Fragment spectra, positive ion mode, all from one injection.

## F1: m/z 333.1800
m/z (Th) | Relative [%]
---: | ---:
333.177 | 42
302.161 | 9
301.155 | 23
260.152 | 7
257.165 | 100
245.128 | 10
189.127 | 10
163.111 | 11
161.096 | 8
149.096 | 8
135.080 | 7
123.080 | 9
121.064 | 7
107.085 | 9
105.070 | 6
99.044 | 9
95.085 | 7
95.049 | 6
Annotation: Ion formula probably C18H25N2O4+. Estimated probability 0.60. Retention time: 233 s.
Peak formulas, by exact mass: 95.049 C6H7O+; 95.085 C7H11+; 99.044 C5H7O2+; 105.070 C8H9+; 107.085 C8H11+; 121.064 C8H9O+; 123.080 C8H11O+; 135.080 C9H11O+; 149.096 C10H13O+; 161.096 C11H13O+; 163.111 C11H15O+; 189.127 C13H17O+; 245.128 C14H17N2O2+ (C4H8O2 lost); 257.165 C16H21N2O+ (C2H4O3 lost); 301.155 C17H21N2O3+ (CH4O lost)

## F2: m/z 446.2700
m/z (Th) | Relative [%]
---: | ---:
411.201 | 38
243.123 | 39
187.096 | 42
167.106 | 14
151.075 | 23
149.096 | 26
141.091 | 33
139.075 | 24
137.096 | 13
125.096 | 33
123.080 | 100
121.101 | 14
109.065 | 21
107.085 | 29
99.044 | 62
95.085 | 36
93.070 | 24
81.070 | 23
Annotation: Fragments with one fitting formula: 149.096 C10H13O+, 125.096 C8H13O+, 123.080 C8H11O+, 121.101 C9H13+, 109.065 C7H9O+, 107.085 C8H11+, 99.044 C5H7O2+, 95.085 C7H11+, 93.070 C7H9+, 81.070 C6H9+. No formula scored well. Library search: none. Retention time: 243 s.

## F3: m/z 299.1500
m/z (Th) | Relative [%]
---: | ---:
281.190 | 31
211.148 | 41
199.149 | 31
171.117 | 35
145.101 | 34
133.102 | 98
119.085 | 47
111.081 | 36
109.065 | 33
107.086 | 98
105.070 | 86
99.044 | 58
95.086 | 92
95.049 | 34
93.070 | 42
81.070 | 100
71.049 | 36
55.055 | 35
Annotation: Fragments with one fitting formula: 145.101 C11H13+, 133.102 C10H13+, 119.085 C9H11+, 111.081 C7H11O+, 109.065 C7H9O+, 107.086 C8H11+, 105.070 C8H9+, 99.044 C5H7O2+, 95.086 C7H11+, 95.049 C6H7O+, 93.070 C7H9+, 81.070 C6H9+, 71.049 C4H7O+, 55.055 C4H7+. Tentative formulas, best first: C16H19N4O2+ (79% of fragment height). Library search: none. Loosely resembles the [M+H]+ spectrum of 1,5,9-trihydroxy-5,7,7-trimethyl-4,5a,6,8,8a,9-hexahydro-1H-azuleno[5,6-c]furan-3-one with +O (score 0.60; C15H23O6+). Retention time: 282 s.

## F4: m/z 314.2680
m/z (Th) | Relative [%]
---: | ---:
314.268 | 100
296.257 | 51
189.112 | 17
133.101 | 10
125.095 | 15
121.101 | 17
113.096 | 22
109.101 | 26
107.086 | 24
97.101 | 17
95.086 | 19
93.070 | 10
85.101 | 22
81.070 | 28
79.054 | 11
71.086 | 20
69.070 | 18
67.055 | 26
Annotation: Ion formula C18H36NO3+; adduct and structure open. Estimated probability 1.00. Retention time: 285 s.
Peak formulas, by exact mass: 67.055 C5H7+; 69.070 C5H9+; 71.086 C5H11+; 79.054 C6H7+; 81.070 C6H9+; 85.101 C6H13+; 93.070 C7H9+; 95.086 C7H11+; 97.101 C7H13+; 107.086 C8H11+; 109.101 C8H13+; 113.096 C7H13O+; 121.101 C9H13+; 125.095 C8H13O+; 133.101 C10H13+; 314.268 C18H36NO3+ (precursor)

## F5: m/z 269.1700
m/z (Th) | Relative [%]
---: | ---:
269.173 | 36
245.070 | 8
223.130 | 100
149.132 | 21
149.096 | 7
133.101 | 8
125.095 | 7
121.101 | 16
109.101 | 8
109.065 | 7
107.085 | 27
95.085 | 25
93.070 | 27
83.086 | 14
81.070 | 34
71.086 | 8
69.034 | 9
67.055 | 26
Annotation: Fragments with one fitting formula: 149.132 C11H17+, 133.101 C10H13+, 109.101 C8H13+, 109.065 C7H9O+, 95.085 C7H11+, 93.070 C7H9+, 83.086 C6H11+, 81.070 C6H9+, 71.086 C5H11+, 69.034 C4H5O+, 67.055 C5H7+. No formula scored well. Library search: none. Retention time: 302 s.

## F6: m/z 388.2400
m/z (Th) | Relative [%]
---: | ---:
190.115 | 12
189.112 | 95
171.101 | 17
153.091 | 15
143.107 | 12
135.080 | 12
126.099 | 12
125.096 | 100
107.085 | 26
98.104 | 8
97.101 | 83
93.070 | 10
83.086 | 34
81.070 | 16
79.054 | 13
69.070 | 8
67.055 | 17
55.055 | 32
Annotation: Fragments with one fitting formula: 171.101 C9H15O3+, 143.107 C8H15O2+, 135.080 C9H11O+, 125.096 C8H13O+, 107.085 C8H11+, 97.101 C7H13+, 93.070 C7H9+, 83.086 C6H11+, 81.070 C6H9+, 79.054 C6H7+, 69.070 C5H9+, 67.055 C5H7+, 55.055 C4H7+. No formula scored well. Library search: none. Retention time: 337 s.

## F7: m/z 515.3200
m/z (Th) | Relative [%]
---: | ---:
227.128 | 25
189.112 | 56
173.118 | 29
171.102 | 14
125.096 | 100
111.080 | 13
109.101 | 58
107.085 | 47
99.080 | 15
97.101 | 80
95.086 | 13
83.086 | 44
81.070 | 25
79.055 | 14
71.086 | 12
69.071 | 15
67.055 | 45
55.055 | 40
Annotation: Tentative formulas, best first: C27H47O9+ (89% of fragment height). If right, neutral C27H46O9, [M+H]+. Under C27H47O9+: assigned ions: 227.128 C12H19O4+, 189.112 C9H17O4+, 173.118 C9H17O3+, 171.102 C9H15O3+, 125.096 C8H13O+, 111.080 C7H11O+, 109.101 C8H13+, 107.085 C8H11+, 99.080 C6H11O+, 97.101 C7H13+, 95.086 C7H11+, 83.086 C6H11+, 81.070 C6H9+, 79.055 C6H7+, 71.086 C5H11+, 69.071 C5H9+, 67.055 C5H7+, 55.055 C4H7+. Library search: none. Retention time: 349 s.

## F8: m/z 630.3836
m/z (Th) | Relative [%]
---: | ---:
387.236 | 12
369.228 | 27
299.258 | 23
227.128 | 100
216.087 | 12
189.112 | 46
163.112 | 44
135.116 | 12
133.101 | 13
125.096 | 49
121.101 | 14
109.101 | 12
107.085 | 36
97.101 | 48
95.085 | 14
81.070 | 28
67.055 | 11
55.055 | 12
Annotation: C32H56NO11+; most likely C32H52O11 as [M+NH4]+. No structure assigned. Estimated probability 0.73. Retention time: 353 s.
Peak formulas, by exact mass: 55.055 C4H7+; 67.055 C5H7+; 81.070 C6H9+; 95.085 C7H11+; 97.101 C7H13+; 107.085 C8H11+; 109.101 C8H13+; 121.101 C9H13+; 125.096 C8H13O+; 133.101 C10H13+; 135.116 C10H15+; 163.112 C11H15O+; 189.112 C9H17O4+; 216.087 C9H14NO5+; 227.128 C12H19O4+; 299.258 C18H35O3+; 369.228 C20H33O6+

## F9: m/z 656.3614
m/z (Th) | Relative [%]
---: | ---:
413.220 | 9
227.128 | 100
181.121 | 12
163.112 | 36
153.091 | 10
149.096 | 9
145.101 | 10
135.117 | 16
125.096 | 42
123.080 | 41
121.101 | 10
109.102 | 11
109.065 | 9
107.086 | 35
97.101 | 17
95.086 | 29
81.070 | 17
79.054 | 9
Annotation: Fragments with one fitting formula: 163.112 C11H15O+, 153.091 C9H13O2+, 145.101 C11H13+, 135.117 C10H15+, 125.096 C8H13O+, 123.080 C8H11O+, 121.101 C9H13+, 109.102 C8H13+, 109.065 C7H9O+, 107.086 C8H11+, 97.101 C7H13+, 95.086 C7H11+, 81.070 C6H9+, 79.054 C6H7+. No formula scored well. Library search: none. Retention time: 353 s.

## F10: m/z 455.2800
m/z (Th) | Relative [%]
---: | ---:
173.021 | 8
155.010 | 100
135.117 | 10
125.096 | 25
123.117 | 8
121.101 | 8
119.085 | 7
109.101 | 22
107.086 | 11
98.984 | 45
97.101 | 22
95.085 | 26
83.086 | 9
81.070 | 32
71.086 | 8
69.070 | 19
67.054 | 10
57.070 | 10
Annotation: Fragments with one fitting formula: 135.117 C10H15+, 125.096 C8H13O+, 123.117 C9H15+, 121.101 C9H13+, 119.085 C9H11+, 109.101 C8H13+, 107.086 C8H11+, 97.101 C7H13+, 95.085 C7H11+, 83.086 C6H11+, 81.070 C6H9+, 71.086 C5H11+, 69.070 C5H9+, 67.054 C5H7+, 57.070 C4H9+. No formula scored well. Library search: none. Retention time: 378 s.

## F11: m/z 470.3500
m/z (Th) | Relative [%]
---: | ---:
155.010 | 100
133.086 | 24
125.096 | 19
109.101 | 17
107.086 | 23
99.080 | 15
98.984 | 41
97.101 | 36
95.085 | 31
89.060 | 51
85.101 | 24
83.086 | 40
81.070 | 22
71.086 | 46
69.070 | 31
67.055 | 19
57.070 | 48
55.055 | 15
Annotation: Fragments with one fitting formula: 133.086 C6H13O3+, 125.096 C8H13O+, 109.101 C8H13+, 107.086 C8H11+, 99.080 C6H11O+, 97.101 C7H13+, 95.085 C7H11+, 89.060 C4H9O2+, 85.101 C6H13+, 83.086 C6H11+, 81.070 C6H9+, 71.086 C5H11+, 69.070 C5H9+, 67.055 C5H7+, 57.070 C4H9+, 55.055 C4H7+. No formula scored well. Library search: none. Retention time: 409 s.

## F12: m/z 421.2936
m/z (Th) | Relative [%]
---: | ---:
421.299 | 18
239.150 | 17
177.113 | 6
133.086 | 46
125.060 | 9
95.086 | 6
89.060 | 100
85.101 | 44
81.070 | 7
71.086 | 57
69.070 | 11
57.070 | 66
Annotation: Ion formula probably C23H42NaO5+. Estimated probability 0.76. Retention time: 423 s.
Peak formulas, by exact mass: 57.070 C4H9+; 69.070 C5H9+; 71.086 C5H11+; 81.070 C6H9+; 85.101 C6H13+; 95.086 C7H11+; 125.060 C7H9O2+

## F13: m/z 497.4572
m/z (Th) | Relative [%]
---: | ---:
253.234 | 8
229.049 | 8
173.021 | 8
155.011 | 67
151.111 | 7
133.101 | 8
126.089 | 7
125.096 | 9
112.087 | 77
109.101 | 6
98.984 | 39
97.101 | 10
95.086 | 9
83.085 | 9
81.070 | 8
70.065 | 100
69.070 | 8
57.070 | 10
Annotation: Fragments with one fitting formula: 133.101 C10H13+, 125.096 C8H13O+, 112.087 C5H10N3+, 109.101 C8H13+, 97.101 C7H13+, 95.086 C7H11+, 83.085 C6H11+, 81.070 C6H9+, 70.065 C4H8N+, 69.070 C5H9+, 57.070 C4H9+. No formula scored well. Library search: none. Retention time: 454 s.

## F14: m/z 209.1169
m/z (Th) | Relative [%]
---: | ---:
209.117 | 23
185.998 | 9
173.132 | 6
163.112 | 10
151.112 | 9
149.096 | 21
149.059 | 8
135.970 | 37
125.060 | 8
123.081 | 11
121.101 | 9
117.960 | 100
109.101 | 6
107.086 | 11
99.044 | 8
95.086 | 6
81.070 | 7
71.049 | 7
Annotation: Ion formula probably C12H17O3+. This spectrum alone may not be enough to confirm it. Some main peaks are unassigned, so the spectrum may be mixed. Retention time: 473 s.

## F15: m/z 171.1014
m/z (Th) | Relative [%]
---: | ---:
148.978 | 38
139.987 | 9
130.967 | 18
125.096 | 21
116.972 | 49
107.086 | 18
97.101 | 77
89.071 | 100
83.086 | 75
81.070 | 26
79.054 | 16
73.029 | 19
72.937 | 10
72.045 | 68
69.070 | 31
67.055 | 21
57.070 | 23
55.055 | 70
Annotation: Ion formula C9H15O3+; adduct and structure open. Class: Lactones. Estimated probability 1.00. Retention time: 480 s.
Peak formulas, by exact mass: 55.055 C4H7+; 57.070 C4H9+; 67.055 C5H7+; 69.070 C5H9+; 73.029 C3H5O2+ (C6H10O lost); 79.054 C6H7+ (C3H8O3 lost); 81.070 C6H9+ (C3H6O3 lost); 83.086 C6H11+ (C3H4O3 lost); 97.101 C7H13+ (C2H2O3 lost); 107.086 C8H11+ (CH2O2 + H2O lost); 125.096 C8H13O+ (CH2O2 lost)

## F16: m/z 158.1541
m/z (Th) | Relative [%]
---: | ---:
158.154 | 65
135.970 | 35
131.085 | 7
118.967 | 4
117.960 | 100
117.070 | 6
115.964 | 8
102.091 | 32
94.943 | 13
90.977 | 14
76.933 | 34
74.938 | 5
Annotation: Ion formula probably C9H20NO+. Some main peaks are unassigned, so the spectrum may be mixed. Retention time: 483 s.

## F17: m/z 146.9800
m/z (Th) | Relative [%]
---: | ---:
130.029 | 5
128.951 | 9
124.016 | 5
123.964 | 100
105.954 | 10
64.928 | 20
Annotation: Reads as inorganic or metal-containing ion. Estimated probability 0.80. Retention time: 720 s.

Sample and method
Source: Homo sapiens
Acquired on: Q Exactive
Time: visit 2
Extract: ethanol-water (9:1)
Material: stool
Method: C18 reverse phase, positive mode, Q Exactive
Treatment: sleep restriction/sleep loss
Title: ONR Primary - Stool
Keywords: metabolomics, GNPS, Humans, Sleep
MassIVE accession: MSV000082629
